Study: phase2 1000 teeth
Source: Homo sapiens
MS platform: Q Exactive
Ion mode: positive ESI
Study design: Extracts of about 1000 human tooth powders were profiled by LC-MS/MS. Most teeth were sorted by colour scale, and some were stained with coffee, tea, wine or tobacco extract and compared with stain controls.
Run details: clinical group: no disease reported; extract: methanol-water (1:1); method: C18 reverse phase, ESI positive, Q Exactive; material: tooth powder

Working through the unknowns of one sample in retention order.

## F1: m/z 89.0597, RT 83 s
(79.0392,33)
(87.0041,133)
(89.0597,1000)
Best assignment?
Composition C4H9O2+; not identified further. This scan alone may not settle the call.

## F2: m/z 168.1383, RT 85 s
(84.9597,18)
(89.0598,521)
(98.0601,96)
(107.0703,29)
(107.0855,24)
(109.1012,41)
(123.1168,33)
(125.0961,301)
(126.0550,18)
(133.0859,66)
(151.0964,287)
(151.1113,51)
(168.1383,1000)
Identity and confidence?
Ion C10H18NO+, likely [M+H]+ of C10H17NO; structure open.

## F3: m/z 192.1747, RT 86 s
(86.0964,70) = C5H12N+
(91.0542,803) = C7H7+
(100.1120,397) = C6H14N+ (C7H8 lost)
(192.1745,1000) = precursor
Identity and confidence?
[M]+ of C13H22N; a weak lead is Benzyl-triethylammonium, CC[N+](CC)(CC)Cc1ccccc1 or something close to it. Class: Benzene and substituted derivatives. Estimated probability 0.68.
Structure candidates for C13H22N [M]+, most likely first: Benzyl-triethylammonium, CC[N+](CC)(CC)Cc1ccccc1, p=0.47; other, p=0.53

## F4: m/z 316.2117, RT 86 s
(81.0700,29) = C6H9+
(84.0809,43) = C5H10N+
(85.0649,44) = C5H9O+
(86.0965,25)
(87.0441,326) = C4H7O2+
(89.0234,24)
(99.0440,38) = C5H7O2+
(102.0914,57) = C5H12NO+
(115.0389,38) = C5H7O3+
(116.0706,90) = C5H10NO2+
(116.1070,226) = C6H14NO+
(123.1168,95) = C9H15+
(159.0653,189) = C7H11O4+
(173.1286,57)
(175.0966,38) = C8H15O4+
(176.0918,173) = C7H14NO4+
(216.1232,731) = C10H18NO4+
(316.2117,1000) = precursor
Best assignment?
Tentatively COC(=O)CCC(=O)OCCN1C(C)(C)CC(O)CC1(C)C (C16H29NO5, [M+H]+). Estimated probability 0.66.
Structure candidates for C16H29NO5 [M+H]+, most likely first: COC(=O)CCC(=O)OCCN1C(C)(C)CC(O)CC1(C)C, p=0.66; C=C(CC(=O)OC)OOCCN1C(C)(C)CC(O)CC1(C)C, p=0.07; COC(=O)CCC(=O)OCCN1C(C)(C)CCC(O)C1(C)C, p=0.03; other, p=0.24

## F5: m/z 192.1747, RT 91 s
(86.0964,63) = C5H12N+
(91.0542,727) = C7H7+
(100.1120,372) = C6H14N+ (C7H8 lost)
(192.1745,1000) = precursor
Annotation?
[M]+ of C13H22N; a weak lead is Benzyl-triethylammonium, CC[N+](CC)(CC)Cc1ccccc1 or something close to it. Class: Benzene and substituted derivatives. Estimated probability 0.68.
Structure candidates for C13H22N [M]+, most likely first: Benzyl-triethylammonium, CC[N+](CC)(CC)Cc1ccccc1, p=0.47; other, p=0.53

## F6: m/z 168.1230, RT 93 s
(84.9598,35)
(89.0597,1000) = C4H9O2+ (C2H9NO2 lost)
(107.0703,66) = C4H11O3+ (C2H7NO lost)
(125.0960,52)
(126.0549,36)
(133.0859,126) = C6H13O3+ (H2O + NH3 lost)
(151.0965,542) = C6H15O4+ (NH3 lost)
What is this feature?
[M+NH4]+ of C6H14O4; a weak lead is Triethylene glycol, OCCOCCOCCO or something close to it. Class: Organooxygen compounds. Estimated probability 0.52.
Structure candidates for C6H14O4 [M+NH4]+, most likely first: Triethylene glycol, OCCOCCOCCO, p=0.47; other, p=0.53

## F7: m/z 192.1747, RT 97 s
(86.0964,60) = C5H12N+
(91.0542,704) = C7H7+
(100.1120,358) = C6H14N+ (C7H8 lost)
(192.1746,1000) = precursor
Which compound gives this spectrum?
[M]+ of C13H22N; a weak lead is Benzyl-triethylammonium, CC[N+](CC)(CC)Cc1ccccc1 or something close to it. Class: Benzene and substituted derivatives. Estimated probability 0.68.
Structure candidates for C13H22N [M]+, most likely first: Benzyl-triethylammonium, CC[N+](CC)(CC)Cc1ccccc1, p=0.47; other, p=0.53

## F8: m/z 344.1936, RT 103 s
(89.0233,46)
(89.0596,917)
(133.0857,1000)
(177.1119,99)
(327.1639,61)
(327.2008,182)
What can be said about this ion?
Fragments with one fitting formula: 133.0857 C6H13O3+, 89.0596 C4H9O2+. Commonly read as 133.0857 (polyethylene glycol unit), 89.0596 (polyethylene glycol unit), though other structures fit.

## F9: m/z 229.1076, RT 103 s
(83.0856,209) = C6H11+
(95.0855,271) = C7H11+
(97.0648,181) = C6H9O+
(105.0335,187) = C7H5O+
(111.0805,249) = C7H11O+
(113.0597,1000) = C6H9O2+
(123.0804,217) = C8H11O+
(129.0910,364) = C7H13O2+
(141.0909,370) = C8H13O2+ (C3H4O3 lost)
(143.0703,301) = C7H11O3+ (C4H6O2 lost)
(151.0390,453) = C8H7O3+ (C3H10O2 lost)
(165.0910,586) = C10H13O2+ (CH2O2 + H2O lost)
(173.1172,129) = C9H17O3+ (C2O2 lost)
(181.0973,525)
(183.1017,489) = C10H15O3+ (CH2O2 lost)
(201.1121,408) = C10H17O4+ (CO lost)
(211.0966,765) = C11H15O4+ (H2O lost)
(229.1063,478) = precursor
Identity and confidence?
Ion formula probably C11H17O5+. Estimated probability 0.70.

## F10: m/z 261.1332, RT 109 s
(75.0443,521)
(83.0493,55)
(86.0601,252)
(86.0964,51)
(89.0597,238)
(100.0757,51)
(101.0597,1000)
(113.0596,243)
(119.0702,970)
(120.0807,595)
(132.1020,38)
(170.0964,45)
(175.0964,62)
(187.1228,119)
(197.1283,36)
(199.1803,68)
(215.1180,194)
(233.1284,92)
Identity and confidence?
Fragments with one fitting formula: 120.0807 C8H10N+, 119.0702 C5H11O3+, 113.0596 C6H9O2+, 101.0597 C5H9O2+, 100.0757 C5H10NO+, 89.0597 C4H9O2+, 86.0964 C5H12N+, 86.0601 C4H8NO+, 83.0493 C5H7O+, 75.0443 C3H7O2+. Commonly read as 120.0807 (phenylalanine immonium), 89.0597 (polyethylene glycol unit), though other structures fit.

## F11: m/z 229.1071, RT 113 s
(95.0855,1000) = C7H11+
(97.0648,342) = C6H9O+
(100.0392,636)
(111.0804,254) = C7H11O+
(113.0596,597) = C6H9O2+
(123.0803,271) = C8H11O+
(129.0910,218) = C7H13O2+
(137.0961,172) = C9H13O+ (C2H4O4 lost)
(139.0753,141) = C8H11O2+ (C3H6O3 lost)
(141.0546,252) = C7H9O3+ (C4H8O2 lost)
(141.0909,159) = C8H13O2+ (C3H4O3 lost)
(151.0390,295) = C8H7O3+ (C3H10O2 lost)
(155.1066,142) = C9H15O2+ (C2H2O3 lost)
(165.0910,300) = C10H13O2+ (CH2O2 + H2O lost)
(183.1017,679) = C10H15O3+ (CH2O2 lost)
(201.1121,201) = C10H17O4+ (CO lost)
(211.0965,509) = C11H15O4+ (H2O lost)
(229.1065,453) = precursor
Identity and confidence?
Ion C11H17O5+, likely [M+H]+ of C11H16O5; structure open. Estimated probability 0.89.

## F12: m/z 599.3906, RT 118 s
(81.0700,67) = C6H9+
(84.0808,338) = C5H10N+
(102.0913,61) = C5H12NO+
(115.0389,58) = C5H7O3+
(123.1167,217) = C9H15+
(159.0652,184) = C7H11O4+
(166.1589,93) = C11H20N+
(184.1695,779) = C11H22NO+
(202.1071,117) = C9H16NO4+
(216.1230,792) = C10H18NO4+
(227.1391,47) = C11H19N2O3+
(242.1381,54) = C12H20NO4+
(285.1804,96) = C14H25N2O4+
(298.2007,376) = C16H28NO4+
(302.1953,70) = C15H28NO5+
(385.2699,81) = C20H37N2O5+
(499.3015,80) = C25H43N2O8+
(599.3904,1000) = precursor
What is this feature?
Ion formula probably C31H55N2O9+. Estimated probability 0.67.

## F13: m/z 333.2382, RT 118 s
(104.0706,52) = C4H10NO2+
(135.0803,136) = C9H11O+
(140.1434,60) = C9H18N+
(154.1590,135) = C10H20N+
(163.0753,263) = C10H11O2+
(181.0856,50) = C10H13O3+
(197.1647,207) = C11H21N2O+
(207.1018,51)
(209.0807,78)
(210.1849,54) = C13H24NO+
(225.1124,75)
(227.2115,53) = C13H27N2O+
(253.1068,118)
(253.1911,70) = C14H25N2O2+ (C2H8O3 lost)
(259.2013,277) = C13H27N2O3+ (C3H6O2 lost)
(271.1173,115)
(271.2013,232) = C14H27N2O3+ (C2H6O2 lost)
(333.2381,1000) = precursor
Identity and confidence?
Ion C16H33N2O5+, likely [M+H]+ of C16H32N2O5; structure open. Class: Carboxylic acids and derivatives. This scan alone may not settle the call. Estimated probability 0.88.

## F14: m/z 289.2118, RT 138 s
(87.0441,1000) = C4H7O2+
(105.0546,55) = C4H9O3+
(158.0068,34)
(168.1383,31)
(185.1648,381) = C10H21N2O+
(212.1645,53) = C12H22NO2+ (C2H7NO2 lost)
(229.1910,33)
(289.2121,657) = precursor
What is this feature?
Ion C14H29N2O4+, likely [M+H]+ of C14H28N2O4; structure open. Class: Carboxylic acids and derivatives. Estimated probability 0.84.
Structure candidates for C14H28N2O4 [M+H]+, most likely first: CC(=O)OCCOC(=O)NCCCCCCCCCN (in silico), p=0.16; other, p=0.84

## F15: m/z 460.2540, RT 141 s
(81.0700,62) = C6H9+
(84.0808,66) = C5H10N+
(102.0913,1000) = C5H12NO+
(123.1167,161) = C9H15+
(128.1069,52) = C7H14NO+
(145.0494,33)
(159.0652,45) = C7H11O4+
(184.1696,31)
(460.2541,357) = precursor
Identity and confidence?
Ion formula probably C22H38NO9+. This scan alone may not settle the call. Estimated probability 0.75.

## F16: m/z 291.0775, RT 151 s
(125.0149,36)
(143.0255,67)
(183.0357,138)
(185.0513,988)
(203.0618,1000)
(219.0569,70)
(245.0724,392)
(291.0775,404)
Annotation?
Likely calcium adduct ion: CaC13H17NO4+. Estimated probability 0.58.

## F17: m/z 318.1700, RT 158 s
(88.0394,194) = C3H6NO2+
(109.0647,115) = C7H9O+
(113.0597,158) = C6H9O2+
(123.1168,139) = C9H15+
(179.0701,168) = C10H11O3+
(193.1221,88) = C12H17O2+
(211.1323,96) = C12H19O3+
(239.0895,244)
(240.1016,92) = C15H14NO2+ (C3H10O2 lost)
(242.1173,204) = C15H16NO2+ (C3H8O2 lost)
(255.1240,152)
(269.1018,110)
(273.1362,105) = C16H19NO3+•
(283.1171,622)
(283.1532,253)
(301.1272,103)
(301.1638,174)
(318.1697,1000) = precursor
Which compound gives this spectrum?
Ion formula probably C18H24NO4+. Estimated probability 0.59.

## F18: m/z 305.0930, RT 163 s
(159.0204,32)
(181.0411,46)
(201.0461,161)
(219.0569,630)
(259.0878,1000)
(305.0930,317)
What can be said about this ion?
Neutral losses: CH2O2 to 259.0878. Candidate ion formulas, none certain: C15H14FN2O4+ (100% of fragment height); C16H18O4P+ (100% of fragment height). The first would be C15H13FN2O4 as [M+H]+. Under C15H14FN2O4+: peaks explained: 259.0878 C14H12FN2O2+, 219.0569 C11H8FN2O2+, 201.0461 C11H6FN2O+, 181.0411 C8H6FN2O2+.

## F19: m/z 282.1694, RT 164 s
(164.0706,104) = C9H10NO2+
(165.0784,1000) = C9H11NO2+•
(265.1670,400) = C15H23NO3+•
Which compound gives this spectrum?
Ion formula probably C15H24NO4+. Estimated probability 0.71.

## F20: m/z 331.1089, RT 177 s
(113.0597,34)
(117.0698,75) = C9H9+
(125.0151,31)
(129.0698,102) = C10H9+
(145.0648,485) = C10H9O+
(189.0909,851) = C12H13O2+
(205.1012,63) = C16H13+
(219.0570,115) = C11H8FN2O2+
(269.0723,1000) = C15H10FN2O2+ (C2H6O2 lost)
(313.0983,694) = C17H14FN2O3+ (H2O lost)
(331.1090,81) = precursor
Identity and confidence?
Ion formula probably C17H16FN2O4+. This scan alone may not settle the call. Estimated probability 0.72.

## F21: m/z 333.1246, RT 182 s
(113.0596,439)
(129.0698,45) = C10H9+
(131.0855,140) = C10H11+
(201.0462,96)
(219.0570,569)
(243.0933,35)
(271.0880,1000)
(315.1138,150) = C18H20O3P+ (H2O lost)
(333.1265,64) = precursor
Identity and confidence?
Ion C18H22O4P+, likely [M+H]+ of C18H21O4P; structure open. Class: Benzene and substituted derivatives. This scan alone may not settle the call. Estimated probability 0.80.

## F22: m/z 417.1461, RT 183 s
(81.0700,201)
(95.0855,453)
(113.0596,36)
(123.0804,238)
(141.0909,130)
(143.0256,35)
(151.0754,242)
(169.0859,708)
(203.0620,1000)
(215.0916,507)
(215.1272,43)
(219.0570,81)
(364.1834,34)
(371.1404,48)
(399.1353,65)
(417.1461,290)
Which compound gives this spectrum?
Candidate ion formulas, none certain: C22H26O6P+ (93% of fragment height). Under C22H26O6P+: fragments: 399.1353 C22H24O5P+, 371.1404 C21H24O4P+, 169.0859 C9H13O3+, 151.0754 C9H11O2+, 141.0909 C8H13O2+, 123.0804 C8H11O+, 95.0855 C7H11+, 81.0700 C6H9+.

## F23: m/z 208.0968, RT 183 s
(84.9598,205)
(94.0651,789) = C6H8N+
(102.9702,49)
(118.0651,37)
(122.0964,204) = C8H12N+ (C3H2O3 lost)
(125.9862,37)
(136.0757,1000) = C8H10NO+ (C3H4O2 lost)
(143.9968,103)
(162.0549,177) = C9H8NO2+ (C2H6O lost)
(164.1070,30)
(180.0654,176) = C9H10NO3+ (C2H4 lost)
(208.0967,421) = precursor
Best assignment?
Tentatively ethyl 4-acetamidobenzoate, CCOC(=O)c1ccc(NC(C)=O)cc1 (C11H13NO3, [M+H]+). Class: Benzene and substituted derivatives. Estimated probability 0.69.
Structure candidates for C11H13NO3 [M+H]+, most likely first: ethyl 4-acetamidobenzoate, CCOC(=O)c1ccc(NC(C)=O)cc1, p=0.69; other, p=0.31

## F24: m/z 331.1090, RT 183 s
(117.0697,28)
(129.0908,74)
(145.0646,58) = C10H9O+
(159.0204,53) = C5H4FN2O3+
(185.0512,29)
(203.0618,34) = C11H8FN2O+
(205.1010,177) = C16H13+
(219.0568,322) = C11H8FN2O2+
(241.0772,75) = C14H10FN2O+ (C3H6O3 lost)
(269.0721,93) = C15H10FN2O2+ (C2H6O2 lost)
(287.0824,770) = C15H12FN2O3+ (C2H4O lost)
(313.0981,70) = C17H14FN2O3+ (H2O lost)
(331.1088,1000) = precursor
Annotation?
Ion C17H16FN2O4+, likely [M+H]+ of C17H15FN2O4; structure open. Estimated probability 0.74.

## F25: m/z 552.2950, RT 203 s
(107.0490,107) = C7H7O+
(121.0884,44)
(122.0962,62) = C8H12N+
(135.0802,1000) = C9H11O+
(148.0754,163) = C9H10NO+
(166.0861,297) = C9H12NO2+
(173.0959,72) = C12H13O+
(191.1063,67) = C12H15O2+
(193.1094,58)
(194.1172,395) = C11H16NO2+
(209.1169,330) = C12H17O3+
(552.2948,677) = precursor
Identity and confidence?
Ion formula probably C32H42NO7+. Estimated probability 0.61.
Structure candidates for C32H41NO7 [M+H]+, most likely first: CCN(CC)c1ccc(C(=O)OCC(O)COc2ccc(C(C)(C)c3ccc(OCC(O)CO)cc3)cc2)cc1 (in silico), p=0.12; other, p=0.88
